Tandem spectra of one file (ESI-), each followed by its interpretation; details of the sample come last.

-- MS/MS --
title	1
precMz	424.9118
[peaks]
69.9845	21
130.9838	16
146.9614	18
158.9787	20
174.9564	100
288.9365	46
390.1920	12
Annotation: Reads as inorganic or metal-containing ion. Confidence 0.80.

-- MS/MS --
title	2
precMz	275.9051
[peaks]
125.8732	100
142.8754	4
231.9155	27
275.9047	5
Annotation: Reads as inorganic or metal-containing ion. Confidence 0.65.

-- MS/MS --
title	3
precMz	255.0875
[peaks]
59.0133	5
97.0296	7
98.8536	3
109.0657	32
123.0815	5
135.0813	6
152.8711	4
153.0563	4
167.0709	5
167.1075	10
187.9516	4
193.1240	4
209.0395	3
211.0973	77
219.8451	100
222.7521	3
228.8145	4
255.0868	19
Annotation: C12H15O6-; most likely C12H16O6 as [M-H]-. No structure assigned. Confidence 0.70.
Annotated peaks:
  255.0868 precursor
  211.0973 C11H15O4-
  167.1075 C10H15O2-
  167.0709 C9H11O3-
  135.0813 C9H11O-
  123.0815 C8H11O-
  109.0657 C7H9O-
  97.0296 C5H5O2-
  59.0133 C2H3O2-

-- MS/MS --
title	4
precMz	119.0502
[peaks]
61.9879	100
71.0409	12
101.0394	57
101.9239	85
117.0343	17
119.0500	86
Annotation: Composition C8H7O-; not identified further.

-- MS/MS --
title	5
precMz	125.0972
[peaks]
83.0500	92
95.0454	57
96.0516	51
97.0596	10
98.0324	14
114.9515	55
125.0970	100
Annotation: C8H13O-; most likely C8H14O as [M-H]-. No structure assigned.

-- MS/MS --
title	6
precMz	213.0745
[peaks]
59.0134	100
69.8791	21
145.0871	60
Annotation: Not annotated.

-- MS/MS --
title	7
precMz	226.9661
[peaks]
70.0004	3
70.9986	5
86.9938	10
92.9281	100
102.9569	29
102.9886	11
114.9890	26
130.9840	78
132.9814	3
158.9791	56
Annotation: Reads as inorganic or metal-containing ion. Confidence 0.80.

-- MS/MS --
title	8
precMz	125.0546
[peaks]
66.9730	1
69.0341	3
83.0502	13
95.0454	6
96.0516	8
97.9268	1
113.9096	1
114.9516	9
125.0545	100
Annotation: No confident match or formula.
